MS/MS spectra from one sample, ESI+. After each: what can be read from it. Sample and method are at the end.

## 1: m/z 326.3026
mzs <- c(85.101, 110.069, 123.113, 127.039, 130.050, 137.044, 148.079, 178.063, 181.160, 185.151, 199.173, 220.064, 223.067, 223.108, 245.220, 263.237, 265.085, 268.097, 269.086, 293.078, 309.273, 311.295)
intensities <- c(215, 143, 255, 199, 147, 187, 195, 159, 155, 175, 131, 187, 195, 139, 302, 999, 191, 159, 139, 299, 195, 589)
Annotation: Ion formula probably C20H40NO2+. Some main peaks are unassigned, so the spectrum may be mixed. Observed at 0.5 min.

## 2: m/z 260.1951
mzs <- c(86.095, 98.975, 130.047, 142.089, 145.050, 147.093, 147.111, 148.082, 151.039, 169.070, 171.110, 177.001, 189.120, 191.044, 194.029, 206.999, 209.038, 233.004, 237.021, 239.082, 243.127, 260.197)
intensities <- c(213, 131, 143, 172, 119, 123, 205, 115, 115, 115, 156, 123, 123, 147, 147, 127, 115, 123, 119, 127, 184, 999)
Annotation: Ion formula C12H26N3O3+; adduct and structure open. This scan alone may not settle the call. Some main peaks are unassigned, so the spectrum may be mixed. Observed at 0.6 min.

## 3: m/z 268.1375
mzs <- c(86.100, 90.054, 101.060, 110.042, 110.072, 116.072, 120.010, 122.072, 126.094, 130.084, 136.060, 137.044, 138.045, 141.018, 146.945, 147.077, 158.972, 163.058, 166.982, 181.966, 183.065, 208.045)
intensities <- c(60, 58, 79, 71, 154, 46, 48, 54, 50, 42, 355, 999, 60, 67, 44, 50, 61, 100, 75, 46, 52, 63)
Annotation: Ion C11H18N5O3+, likely [M+H]+ of C11H17N5O3; structure open. This scan alone may not settle the call. Confidence 0.77. Observed at 0.5 min.
Annotated peaks: m/z 90.054 C3H8NO2+; m/z 101.060 C5H9O2+; m/z 136.060 C5H6N5+; m/z 137.044 C5H5N4O+; m/z 183.065 C10H7N4+ (CH11NO3 lost)

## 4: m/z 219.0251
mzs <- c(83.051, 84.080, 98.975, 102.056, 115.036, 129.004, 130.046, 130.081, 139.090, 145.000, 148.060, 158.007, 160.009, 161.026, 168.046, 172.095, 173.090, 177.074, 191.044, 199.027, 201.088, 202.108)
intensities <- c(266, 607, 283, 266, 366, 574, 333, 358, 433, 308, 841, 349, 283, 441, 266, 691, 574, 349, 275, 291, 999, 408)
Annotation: Not annotated. Observed at 0.3 min.

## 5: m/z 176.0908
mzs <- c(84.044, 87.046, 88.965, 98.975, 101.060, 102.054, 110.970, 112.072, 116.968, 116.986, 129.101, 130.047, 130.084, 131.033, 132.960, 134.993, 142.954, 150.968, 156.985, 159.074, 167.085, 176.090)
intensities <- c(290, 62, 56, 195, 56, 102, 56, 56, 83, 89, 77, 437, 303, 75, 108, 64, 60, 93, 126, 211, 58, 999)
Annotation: Ion C7H14NO4+, likely [M+H]+ of C7H13NO4; structure open. Observed at 0.4 min.

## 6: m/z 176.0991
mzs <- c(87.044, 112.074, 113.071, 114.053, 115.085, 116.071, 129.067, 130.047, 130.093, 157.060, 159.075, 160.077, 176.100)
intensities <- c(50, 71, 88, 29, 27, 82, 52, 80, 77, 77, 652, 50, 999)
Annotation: Mass differences fit CH2O2 to 130.093. Observed at 0.3 min.

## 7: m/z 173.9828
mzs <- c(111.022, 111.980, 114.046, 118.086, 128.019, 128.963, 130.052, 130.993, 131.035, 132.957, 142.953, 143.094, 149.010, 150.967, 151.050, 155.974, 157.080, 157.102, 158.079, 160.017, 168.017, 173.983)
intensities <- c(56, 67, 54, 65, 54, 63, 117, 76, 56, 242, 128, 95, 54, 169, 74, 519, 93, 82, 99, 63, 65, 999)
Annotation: Likely inorganic or metal-containing ion. This scan alone may not settle the call. Confidence 0.78. Observed at 0.7 min.

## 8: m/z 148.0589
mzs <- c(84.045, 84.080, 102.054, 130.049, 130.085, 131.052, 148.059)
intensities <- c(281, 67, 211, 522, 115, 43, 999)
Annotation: Likely glutamic acid, NC(CCC(=O)O)C(=O)O (C5H9NO4, [M+H]+). Class: Carboxylic acids and derivatives. Confidence 0.78. Observed at 0.3 min.
Annotated peaks: m/z 84.045 C4H6NO+ (CH2O2 + H2O lost); m/z 102.054 C4H8NO2+ (CH2O2 lost); m/z 130.049 C5H8NO3+ (H2O lost); m/z 148.059 C5H10NO4+ precursor
Possible structures for C5H9NO4 [M+H]+ (probability): 78% glutamic acid, NC(CCC(=O)O)C(=O)O; 22% none of these

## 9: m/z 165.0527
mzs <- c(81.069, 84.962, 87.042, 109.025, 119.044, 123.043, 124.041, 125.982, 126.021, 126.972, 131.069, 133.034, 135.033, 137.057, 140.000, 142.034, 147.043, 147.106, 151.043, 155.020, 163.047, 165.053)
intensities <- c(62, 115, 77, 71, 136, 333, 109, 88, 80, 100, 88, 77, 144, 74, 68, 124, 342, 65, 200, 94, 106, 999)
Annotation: Ion formula C9H9O3+; adduct and structure open. This scan alone may not settle the call. Observed at 0.6 min.

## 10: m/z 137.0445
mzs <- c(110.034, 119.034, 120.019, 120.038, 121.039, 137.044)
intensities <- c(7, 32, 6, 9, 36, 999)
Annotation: Ion formula probably C4H9O5+. May be an in-source fragment. Observed at 0.3 min.

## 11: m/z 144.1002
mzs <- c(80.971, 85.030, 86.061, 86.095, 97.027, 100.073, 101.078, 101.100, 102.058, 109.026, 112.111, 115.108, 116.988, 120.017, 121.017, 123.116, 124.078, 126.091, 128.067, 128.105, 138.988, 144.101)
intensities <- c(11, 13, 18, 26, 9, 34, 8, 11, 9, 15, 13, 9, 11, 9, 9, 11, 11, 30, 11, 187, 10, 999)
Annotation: Ion formula probably C7H14NO2+. Observed at 0.3 min.

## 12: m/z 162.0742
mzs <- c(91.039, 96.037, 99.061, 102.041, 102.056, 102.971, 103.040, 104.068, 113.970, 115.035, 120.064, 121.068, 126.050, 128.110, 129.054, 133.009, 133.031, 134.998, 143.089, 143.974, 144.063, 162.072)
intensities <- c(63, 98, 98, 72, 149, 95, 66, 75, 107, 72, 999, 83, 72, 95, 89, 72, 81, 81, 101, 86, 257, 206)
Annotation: Ion formula probably C6H12NO4+. This ion alone may not settle the call. Confidence 0.68. Observed at 0.5 min.
Annotated peaks: m/z 91.039 C3H7O3+ (C3H5NO lost); m/z 120.064 C4H10NO3+ (C2H2O lost)

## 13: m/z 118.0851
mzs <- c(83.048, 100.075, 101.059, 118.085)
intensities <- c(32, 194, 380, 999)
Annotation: Ion formula C5H12NO2+; adduct and structure open. This scan alone may not settle the call. Confidence 0.96. Observed at 0.3 min.
Annotated peaks: m/z 83.048 C5H7O+ (H2O + NH3 lost); m/z 100.075 C5H10NO+ (H2O lost); m/z 101.059 C5H9O2+ (NH3 lost); m/z 118.085 C5H12NO2+ precursor

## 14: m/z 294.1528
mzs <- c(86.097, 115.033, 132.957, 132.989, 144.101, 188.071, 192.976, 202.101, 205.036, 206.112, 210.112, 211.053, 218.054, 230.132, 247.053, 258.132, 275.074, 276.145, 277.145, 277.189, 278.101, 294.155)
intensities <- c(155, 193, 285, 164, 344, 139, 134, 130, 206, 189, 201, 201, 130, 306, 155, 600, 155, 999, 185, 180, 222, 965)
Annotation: Ion formula C12H24NO7+; adduct and structure open. This scan alone may not settle the call. Observed at 0.6 min.

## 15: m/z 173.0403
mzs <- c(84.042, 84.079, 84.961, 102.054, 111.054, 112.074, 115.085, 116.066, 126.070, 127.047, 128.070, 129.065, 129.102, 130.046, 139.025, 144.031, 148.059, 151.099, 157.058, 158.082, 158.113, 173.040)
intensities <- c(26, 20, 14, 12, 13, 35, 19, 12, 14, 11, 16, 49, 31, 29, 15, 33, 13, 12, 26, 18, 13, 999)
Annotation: No confident match or formula. Observed at 0.3 min.

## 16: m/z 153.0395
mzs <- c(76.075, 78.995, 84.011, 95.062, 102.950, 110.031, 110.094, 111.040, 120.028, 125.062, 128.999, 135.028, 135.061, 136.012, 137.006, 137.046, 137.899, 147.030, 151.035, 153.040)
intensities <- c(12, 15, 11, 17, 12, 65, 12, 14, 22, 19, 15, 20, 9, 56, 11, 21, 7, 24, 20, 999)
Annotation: Ion C5H5N4O2+, likely [M+H]+ of C5H4N4O2; structure open. Observed at 0.5 min.

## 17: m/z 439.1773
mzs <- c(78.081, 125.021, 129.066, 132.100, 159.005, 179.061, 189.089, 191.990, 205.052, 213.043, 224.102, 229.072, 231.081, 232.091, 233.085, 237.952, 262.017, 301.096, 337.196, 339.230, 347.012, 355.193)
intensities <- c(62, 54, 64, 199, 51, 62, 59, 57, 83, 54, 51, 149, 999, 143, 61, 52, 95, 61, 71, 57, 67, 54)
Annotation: Ion C16H32NaO12+, likely [2M+Na]+ of C8H16O6; structure open. This ion alone may not settle the call. Confidence 0.82. Observed at 0.6 min.
Annotated peaks: m/z 125.021 C6H5O3+; m/z 189.089 C12H13O2+; m/z 231.081 C8H16NaO6+; m/z 355.193 C15H31O9+ (CHNaO3 lost)

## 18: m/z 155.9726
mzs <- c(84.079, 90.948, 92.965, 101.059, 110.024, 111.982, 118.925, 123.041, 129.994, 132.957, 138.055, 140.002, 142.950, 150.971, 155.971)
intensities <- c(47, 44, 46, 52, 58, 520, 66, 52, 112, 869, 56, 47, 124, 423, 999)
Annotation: Likely inorganic or metal-containing ion. Confidence 0.80. Observed at 0.6 min.

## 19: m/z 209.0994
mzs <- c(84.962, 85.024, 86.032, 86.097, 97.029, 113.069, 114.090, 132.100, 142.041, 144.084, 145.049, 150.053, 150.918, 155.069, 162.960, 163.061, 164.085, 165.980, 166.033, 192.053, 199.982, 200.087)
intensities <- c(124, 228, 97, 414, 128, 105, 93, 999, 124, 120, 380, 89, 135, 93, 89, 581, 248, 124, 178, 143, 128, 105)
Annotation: By mass alone: 86.097 C5H12N+. Observed at 0.6 min.

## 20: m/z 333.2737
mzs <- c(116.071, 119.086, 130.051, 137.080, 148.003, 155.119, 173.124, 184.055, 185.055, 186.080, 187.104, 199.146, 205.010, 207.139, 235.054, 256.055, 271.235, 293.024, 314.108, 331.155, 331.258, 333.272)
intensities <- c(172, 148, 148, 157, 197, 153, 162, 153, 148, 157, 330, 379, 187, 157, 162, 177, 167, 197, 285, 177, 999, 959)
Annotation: Ion formula probably C20H38NaO2+. This ion alone may not settle the call. Some main peaks are unassigned, so the spectrum may be mixed. Observed at 0.7 min.

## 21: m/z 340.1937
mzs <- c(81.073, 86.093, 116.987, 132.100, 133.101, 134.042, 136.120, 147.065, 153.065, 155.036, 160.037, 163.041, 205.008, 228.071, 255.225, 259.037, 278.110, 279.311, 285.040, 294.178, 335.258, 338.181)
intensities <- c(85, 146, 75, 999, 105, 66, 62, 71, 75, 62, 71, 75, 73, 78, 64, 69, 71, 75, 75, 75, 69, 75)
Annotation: No annotation. Observed at 0.6 min.

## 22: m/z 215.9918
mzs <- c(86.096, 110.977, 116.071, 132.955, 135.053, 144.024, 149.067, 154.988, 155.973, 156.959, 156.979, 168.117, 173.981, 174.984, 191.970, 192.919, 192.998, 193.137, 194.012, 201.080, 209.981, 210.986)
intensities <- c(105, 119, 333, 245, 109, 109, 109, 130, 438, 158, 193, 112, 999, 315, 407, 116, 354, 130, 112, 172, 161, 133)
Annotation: Mass differences fit C2H2O to 173.981. Observed at 0.5 min.

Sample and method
Sample origin: Mus musculus
Mass spectrometer: maXis
Preparation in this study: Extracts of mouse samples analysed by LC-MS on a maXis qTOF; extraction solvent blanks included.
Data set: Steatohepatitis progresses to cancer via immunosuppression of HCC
